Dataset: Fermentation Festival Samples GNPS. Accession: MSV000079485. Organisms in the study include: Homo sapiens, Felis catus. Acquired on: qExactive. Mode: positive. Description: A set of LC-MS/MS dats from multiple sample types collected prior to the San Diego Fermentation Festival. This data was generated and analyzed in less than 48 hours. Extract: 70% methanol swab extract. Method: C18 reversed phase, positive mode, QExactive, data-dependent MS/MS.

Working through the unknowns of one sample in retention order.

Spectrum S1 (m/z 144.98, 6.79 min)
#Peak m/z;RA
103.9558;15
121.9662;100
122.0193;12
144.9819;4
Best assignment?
Reads as inorganic or metal-containing ion. A better scan would help confirm this. Estimated probability 0.78.

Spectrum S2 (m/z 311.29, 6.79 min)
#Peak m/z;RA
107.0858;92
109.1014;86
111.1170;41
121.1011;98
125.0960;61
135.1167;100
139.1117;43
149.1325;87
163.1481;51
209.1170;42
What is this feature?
Fragments with one fitting formula: 111.1170 C8H15+, 109.1014 C8H13+, 107.0858 C8H11+. Formula: undetermined. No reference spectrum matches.

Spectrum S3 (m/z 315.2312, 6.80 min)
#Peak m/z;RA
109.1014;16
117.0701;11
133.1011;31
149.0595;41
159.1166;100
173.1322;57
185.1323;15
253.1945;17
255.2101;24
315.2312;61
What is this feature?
Fragments with one fitting formula: 173.1322 C13H17+, 159.1166 C12H15+, 133.1011 C10H13+, 117.0701 C9H9+, 109.1014 C8H13+. Formula: undetermined. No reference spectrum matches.

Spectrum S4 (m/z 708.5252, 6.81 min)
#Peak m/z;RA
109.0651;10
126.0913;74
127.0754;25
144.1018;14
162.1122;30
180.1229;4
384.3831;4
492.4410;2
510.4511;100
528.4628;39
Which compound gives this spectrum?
Fragments with one fitting formula: 162.1122 C7H16NO3+, 144.1018 C7H14NO2+, 127.0754 C7H11O2+, 126.0913 C7H12NO+, 109.0651 C7H9O+. Formula: undetermined. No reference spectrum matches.

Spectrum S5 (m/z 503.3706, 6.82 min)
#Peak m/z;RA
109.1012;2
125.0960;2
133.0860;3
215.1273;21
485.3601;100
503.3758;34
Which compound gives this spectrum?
Formula: undetermined. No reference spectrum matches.

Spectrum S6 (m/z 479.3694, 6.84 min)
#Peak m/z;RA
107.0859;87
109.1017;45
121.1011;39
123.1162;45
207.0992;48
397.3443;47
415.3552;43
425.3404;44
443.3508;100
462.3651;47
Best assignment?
Fragments with one fitting formula: 123.1162 C9H15+, 109.1017 C8H13+, 107.0859 C8H11+. Formula: undetermined. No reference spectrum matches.

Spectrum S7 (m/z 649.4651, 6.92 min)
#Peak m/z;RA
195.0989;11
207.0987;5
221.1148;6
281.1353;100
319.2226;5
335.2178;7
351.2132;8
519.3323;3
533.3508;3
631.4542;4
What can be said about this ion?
Formula: undetermined. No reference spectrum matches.

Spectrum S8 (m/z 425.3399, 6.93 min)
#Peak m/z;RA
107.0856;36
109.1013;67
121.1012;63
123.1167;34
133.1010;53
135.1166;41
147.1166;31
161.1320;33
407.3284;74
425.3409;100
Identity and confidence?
Fragments with one fitting formula: 161.1320 C12H17+, 147.1166 C11H15+, 135.1166 C10H15+, 133.1010 C10H13+, 123.1167 C9H15+, 109.1013 C8H13+, 107.0856 C8H11+. Formula: undetermined. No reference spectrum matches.

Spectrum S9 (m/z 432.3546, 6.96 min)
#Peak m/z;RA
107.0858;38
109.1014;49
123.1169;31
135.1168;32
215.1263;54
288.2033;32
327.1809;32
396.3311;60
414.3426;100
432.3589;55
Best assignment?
Best ion formula, uncertain: C28H47O3+. What was isolated is the M+1 isotope of that ion.

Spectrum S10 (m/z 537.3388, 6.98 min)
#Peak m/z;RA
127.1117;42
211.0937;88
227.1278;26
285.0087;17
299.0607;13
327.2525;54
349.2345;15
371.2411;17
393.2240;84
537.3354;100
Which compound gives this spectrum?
Fragments with one fitting formula: 127.1117 C8H15O+. Formula: undetermined. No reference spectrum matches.

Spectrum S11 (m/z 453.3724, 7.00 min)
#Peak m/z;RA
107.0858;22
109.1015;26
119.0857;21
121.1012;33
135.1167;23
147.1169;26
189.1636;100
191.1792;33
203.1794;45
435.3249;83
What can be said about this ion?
Fragments with one fitting formula: 147.1169 C11H15+, 135.1167 C10H15+, 119.0857 C9H11+, 109.1015 C8H13+, 107.0858 C8H11+. Formula: undetermined. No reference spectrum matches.

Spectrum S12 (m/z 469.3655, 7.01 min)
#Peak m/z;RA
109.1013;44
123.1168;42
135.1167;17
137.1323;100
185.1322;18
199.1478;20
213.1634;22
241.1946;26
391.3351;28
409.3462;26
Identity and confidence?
Fragments with one fitting formula: 137.1323 C10H17+, 135.1167 C10H15+, 123.1168 C9H15+, 109.1013 C8H13+. Formula: undetermined. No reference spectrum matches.

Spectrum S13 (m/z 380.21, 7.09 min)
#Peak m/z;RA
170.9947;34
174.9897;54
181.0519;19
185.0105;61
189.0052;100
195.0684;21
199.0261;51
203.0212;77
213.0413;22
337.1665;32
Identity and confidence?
Reads as metal adduct ion. Estimated probability 0.87.

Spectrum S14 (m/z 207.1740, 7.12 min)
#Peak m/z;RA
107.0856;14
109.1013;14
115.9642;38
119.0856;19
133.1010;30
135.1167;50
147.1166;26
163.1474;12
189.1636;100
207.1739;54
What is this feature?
Fragments with one fitting formula: 163.1474 C12H19+, 147.1166 C11H15+, 135.1167 C10H15+, 133.1010 C10H13+, 119.0856 C9H11+, 109.1013 C8H13+, 107.0856 C8H11+. Formula: undetermined. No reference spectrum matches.

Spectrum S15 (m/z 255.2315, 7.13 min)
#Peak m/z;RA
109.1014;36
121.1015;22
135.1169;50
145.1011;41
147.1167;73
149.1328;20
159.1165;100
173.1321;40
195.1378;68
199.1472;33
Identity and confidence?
Fragments with one fitting formula: 109.1014 C8H13+. Formula: undetermined. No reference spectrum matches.

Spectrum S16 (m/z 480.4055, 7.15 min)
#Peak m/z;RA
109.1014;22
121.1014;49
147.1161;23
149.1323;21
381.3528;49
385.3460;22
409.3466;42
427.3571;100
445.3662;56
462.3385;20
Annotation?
Fragments with one fitting formula: 149.1323 C11H17+, 147.1161 C11H15+, 109.1014 C8H13+. Formula: undetermined. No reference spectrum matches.

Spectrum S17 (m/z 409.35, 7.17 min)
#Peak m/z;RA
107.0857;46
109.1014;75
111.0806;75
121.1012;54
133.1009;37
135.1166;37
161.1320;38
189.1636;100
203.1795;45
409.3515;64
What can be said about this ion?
Fragments with one fitting formula: 161.1320 C12H17+, 135.1166 C10H15+, 133.1009 C10H13+, 111.0806 C7H11O+, 109.1014 C8H13+, 107.0857 C8H11+. Formula: undetermined. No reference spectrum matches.

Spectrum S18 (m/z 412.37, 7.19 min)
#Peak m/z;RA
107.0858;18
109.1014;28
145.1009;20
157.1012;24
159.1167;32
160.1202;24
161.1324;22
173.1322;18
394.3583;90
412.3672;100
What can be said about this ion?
Fragments with one fitting formula: 173.1322 C13H17+, 161.1324 C12H17+, 159.1167 C12H15+, 157.1012 C12H13+, 145.1009 C11H13+, 109.1014 C8H13+, 107.0858 C8H11+. Formula: undetermined. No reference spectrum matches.

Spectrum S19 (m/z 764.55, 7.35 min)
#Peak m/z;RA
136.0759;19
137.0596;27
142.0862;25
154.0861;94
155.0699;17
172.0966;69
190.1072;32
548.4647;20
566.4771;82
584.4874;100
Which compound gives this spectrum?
Fragments with one fitting formula: 172.0966 C8H14NO3+, 154.0861 C8H12NO2+, 142.0862 C7H12NO2+, 136.0759 C8H10NO+. Commonly read as 136.0759 (tyrosine immonium), though other structures fit. Formula: undetermined. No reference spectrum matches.

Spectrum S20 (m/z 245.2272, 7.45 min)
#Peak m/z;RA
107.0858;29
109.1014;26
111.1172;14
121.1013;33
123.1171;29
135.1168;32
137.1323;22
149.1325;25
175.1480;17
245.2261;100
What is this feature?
The ion at 123.1171 would be the monomer if this is a proton-bound dimer. Fragments with one fitting formula: 149.1325 C11H17+, 137.1323 C10H17+, 135.1168 C10H15+, 123.1171 C9H15+, 111.1172 C8H15+, 109.1014 C8H13+, 107.0858 C8H11+. Formula: undetermined. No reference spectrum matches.

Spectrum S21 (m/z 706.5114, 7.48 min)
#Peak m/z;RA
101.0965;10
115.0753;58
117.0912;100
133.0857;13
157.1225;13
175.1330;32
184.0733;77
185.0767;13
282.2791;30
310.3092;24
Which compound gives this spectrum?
Fragments with one fitting formula: 157.1225 C9H17O2+, 133.0857 C6H13O3+, 117.0912 C6H13O2+, 115.0753 C6H11O2+, 101.0965 C6H13O+. Formula: undetermined. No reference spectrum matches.

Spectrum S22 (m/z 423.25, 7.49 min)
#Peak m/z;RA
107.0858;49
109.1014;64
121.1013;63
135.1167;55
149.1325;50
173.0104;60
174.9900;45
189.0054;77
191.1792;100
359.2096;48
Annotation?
Fragments with one fitting formula: 149.1325 C11H17+, 135.1167 C10H15+, 109.1014 C8H13+, 107.0858 C8H11+. Formula: undetermined. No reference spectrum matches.

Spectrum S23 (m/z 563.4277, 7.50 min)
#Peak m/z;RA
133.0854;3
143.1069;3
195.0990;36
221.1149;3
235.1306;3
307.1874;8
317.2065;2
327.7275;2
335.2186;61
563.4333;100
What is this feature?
Formula: undetermined. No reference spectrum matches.

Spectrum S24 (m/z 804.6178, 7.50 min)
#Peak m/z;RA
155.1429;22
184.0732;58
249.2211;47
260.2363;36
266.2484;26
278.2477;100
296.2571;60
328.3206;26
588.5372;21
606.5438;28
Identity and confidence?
Fragments with one fitting formula: 155.1429 C10H19O+. Formula: undetermined. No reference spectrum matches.

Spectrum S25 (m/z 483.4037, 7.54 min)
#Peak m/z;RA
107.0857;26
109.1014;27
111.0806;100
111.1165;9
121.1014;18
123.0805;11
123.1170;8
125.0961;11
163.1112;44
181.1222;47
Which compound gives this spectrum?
Fragments with one fitting formula: 125.0961 C8H13O+, 123.1170 C9H15+, 123.0805 C8H11O+, 111.1165 C8H15+, 111.0806 C7H11O+, 109.1014 C8H13+, 107.0857 C8H11+. Formula: undetermined. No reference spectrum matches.

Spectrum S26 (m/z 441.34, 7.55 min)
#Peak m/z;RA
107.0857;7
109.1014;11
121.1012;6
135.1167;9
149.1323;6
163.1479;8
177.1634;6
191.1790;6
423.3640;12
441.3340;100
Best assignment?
Fragments with one fitting formula: 163.1479 C12H19+, 149.1323 C11H17+, 135.1167 C10H15+, 109.1014 C8H13+, 107.0857 C8H11+. Formula: undetermined. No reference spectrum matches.

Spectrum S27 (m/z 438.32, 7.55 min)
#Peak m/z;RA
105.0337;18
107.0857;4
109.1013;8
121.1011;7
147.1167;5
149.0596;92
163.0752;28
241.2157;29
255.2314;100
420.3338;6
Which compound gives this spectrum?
Fragments with one fitting formula: 109.1013 C8H13+. Formula: undetermined. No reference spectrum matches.

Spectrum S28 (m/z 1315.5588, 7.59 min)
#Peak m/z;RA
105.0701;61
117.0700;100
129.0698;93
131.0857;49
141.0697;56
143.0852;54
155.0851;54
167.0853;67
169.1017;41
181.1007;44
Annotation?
Fragments with one fitting formula: 169.1017 C13H13+, 155.0851 C12H11+, 143.0852 C11H11+, 141.0697 C11H9+, 131.0857 C10H11+, 129.0698 C10H9+, 117.0700 C9H9+, 105.0701 C8H9+. Formula: undetermined. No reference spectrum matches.

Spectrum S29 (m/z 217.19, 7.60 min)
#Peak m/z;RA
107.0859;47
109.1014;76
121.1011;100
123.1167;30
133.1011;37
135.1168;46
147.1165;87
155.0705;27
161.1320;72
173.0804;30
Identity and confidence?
The ion at 109.1014 would be the monomer if this is a proton-bound dimer. Formula: undetermined. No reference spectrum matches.

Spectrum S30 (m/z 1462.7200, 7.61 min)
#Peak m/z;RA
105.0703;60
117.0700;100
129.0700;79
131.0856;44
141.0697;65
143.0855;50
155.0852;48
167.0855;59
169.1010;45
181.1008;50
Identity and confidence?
Fragments with one fitting formula: 169.1010 C13H13+, 155.0852 C12H11+, 143.0855 C11H11+, 141.0697 C11H9+, 131.0856 C10H11+, 129.0700 C10H9+, 117.0700 C9H9+, 105.0703 C8H9+. Formula: undetermined. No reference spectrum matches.

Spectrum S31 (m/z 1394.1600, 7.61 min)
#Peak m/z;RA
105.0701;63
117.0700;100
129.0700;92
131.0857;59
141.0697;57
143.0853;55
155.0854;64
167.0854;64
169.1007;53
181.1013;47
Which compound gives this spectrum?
Fragments with one fitting formula: 169.1007 C13H13+, 155.0854 C12H11+, 143.0853 C11H11+, 141.0697 C11H9+, 131.0857 C10H11+, 129.0700 C10H9+, 117.0700 C9H9+, 105.0701 C8H9+. Formula: undetermined. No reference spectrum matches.

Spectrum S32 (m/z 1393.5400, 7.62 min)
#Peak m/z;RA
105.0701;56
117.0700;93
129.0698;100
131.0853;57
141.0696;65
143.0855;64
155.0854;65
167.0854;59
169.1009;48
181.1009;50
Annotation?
Fragments with one fitting formula: 169.1009 C13H13+, 155.0854 C12H11+, 143.0855 C11H11+, 141.0696 C11H9+, 131.0853 C10H11+, 129.0698 C10H9+, 117.0700 C9H9+, 105.0701 C8H9+. Formula: undetermined. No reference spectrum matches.

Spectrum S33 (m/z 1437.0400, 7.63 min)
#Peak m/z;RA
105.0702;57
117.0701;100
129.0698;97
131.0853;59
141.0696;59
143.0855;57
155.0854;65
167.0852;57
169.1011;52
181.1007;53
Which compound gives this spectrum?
Fragments with one fitting formula: 169.1011 C13H13+, 155.0854 C12H11+, 143.0855 C11H11+, 141.0696 C11H9+, 131.0853 C10H11+, 129.0698 C10H9+, 117.0701 C9H9+, 105.0702 C8H9+. Formula: undetermined. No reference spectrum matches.

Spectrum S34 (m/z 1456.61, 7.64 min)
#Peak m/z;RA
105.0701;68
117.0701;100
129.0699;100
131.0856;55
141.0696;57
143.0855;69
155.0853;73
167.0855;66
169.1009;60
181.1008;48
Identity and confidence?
Fragments with one fitting formula: 169.1009 C13H13+, 155.0853 C12H11+, 143.0855 C11H11+, 141.0696 C11H9+, 131.0856 C10H11+, 129.0699 C10H9+, 117.0701 C9H9+, 105.0701 C8H9+. Formula: undetermined. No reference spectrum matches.
